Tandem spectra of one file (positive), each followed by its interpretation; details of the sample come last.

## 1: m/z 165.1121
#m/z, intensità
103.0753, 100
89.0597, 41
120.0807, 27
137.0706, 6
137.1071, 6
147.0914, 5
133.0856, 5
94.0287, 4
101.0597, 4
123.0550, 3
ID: Candidate ion formulas, none certain: C7H17O4+, score 0.47. Small ions: 137.1071 C8H13N2+, 120.0807 C8H10N+, 103.0753 C5H11O2+, 89.0597 C4H9O2+. Often a marker: 120.0807 (phenylalanine immonium), 89.0597 (polyethylene glycol unit); isomers are possible. Elutes at 38 s.

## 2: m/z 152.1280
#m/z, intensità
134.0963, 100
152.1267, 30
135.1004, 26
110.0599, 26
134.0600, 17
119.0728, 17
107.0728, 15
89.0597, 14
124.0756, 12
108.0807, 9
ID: Tentative composition C6H18NO3+. Elutes at 45 s.

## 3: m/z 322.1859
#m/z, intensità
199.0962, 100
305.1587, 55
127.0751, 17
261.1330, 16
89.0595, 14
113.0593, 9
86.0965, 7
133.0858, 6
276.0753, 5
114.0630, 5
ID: Likely formula C14H24O7 ([M+NH4]+, ion C14H28NO7+). Estimated probability 0.91. Elutes at 152 s.
Fragment ions: 305.1587 C14H25O7+ loss of NH3 | 261.1330 C12H21O6+ loss of C2H7NO | 133.0858 C6H13O3+ loss of C8H15NO4 | 127.0751 C7H11O2+ loss of C7H17NO5 | 113.0593 C6H9O2+ | 89.0595 C4H9O2+

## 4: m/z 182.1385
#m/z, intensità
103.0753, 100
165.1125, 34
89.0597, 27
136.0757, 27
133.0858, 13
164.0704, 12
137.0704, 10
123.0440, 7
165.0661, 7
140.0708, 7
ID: Tentatively Triethylene glycol monomethyl ether, COCCOCCOCCO (C7H16O4, [M+NH4]+). Another ion of the same compound would help confirm this. Estimated probability 0.50. Elutes at 40 s.
Fragment ions: 165.1125 C7H17O4+ loss of NH3 | 133.0858 C6H13O3+ loss of CH7NO | 103.0753 C5H11O2+ loss of C2H9NO2 | 89.0597 C4H9O2+ loss of C3H11NO2

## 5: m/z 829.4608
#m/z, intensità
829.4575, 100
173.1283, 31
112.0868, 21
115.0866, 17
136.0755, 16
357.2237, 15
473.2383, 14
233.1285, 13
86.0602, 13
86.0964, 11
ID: Small ions: 173.1283 C8H17N2O2+, 136.0755 C8H10NO+, 115.0866 C5H11N2O+, 112.0868 C5H10N3+, 86.0964 C5H12N+, 86.0602 C4H8NO+. Often a marker: 136.0755 (tyrosine immonium), 86.0964 (leucine or isoleucine immonium); isomers are possible. Elutes at 124 s.

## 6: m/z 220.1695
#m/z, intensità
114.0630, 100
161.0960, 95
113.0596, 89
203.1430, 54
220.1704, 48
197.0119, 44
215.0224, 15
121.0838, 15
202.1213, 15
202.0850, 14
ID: Likely formula C14H21NO ([M+H]+, ion C14H22NO+). Much of the strong signal is not assigned to this ion. Elutes at 141 s.

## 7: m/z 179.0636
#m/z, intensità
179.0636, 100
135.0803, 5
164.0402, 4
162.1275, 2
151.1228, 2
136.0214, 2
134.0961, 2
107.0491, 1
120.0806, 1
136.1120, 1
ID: Likely formula C9H10N2S ([M+H]+, ion C9H11N2S+). Elutes at 128 s.

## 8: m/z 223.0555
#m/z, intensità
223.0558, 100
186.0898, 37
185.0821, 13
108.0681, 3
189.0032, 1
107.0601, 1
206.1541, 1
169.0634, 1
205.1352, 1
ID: Tentative composition C10H10ClN4+. The selected precursor is its M+2 isotope peak. Estimated probability 0.74. Elutes at 137 s.

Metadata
Organism or sample type: Homo sapiens
Acquired on: Q Exactive
Preparation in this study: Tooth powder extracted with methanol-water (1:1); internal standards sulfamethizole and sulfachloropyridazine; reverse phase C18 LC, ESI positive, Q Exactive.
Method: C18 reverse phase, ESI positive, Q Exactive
Extract: methanol-water (1:1)
Material: tooth powder
Clinical group: no disease reported
Title: phase2 1000 teeth
Accession: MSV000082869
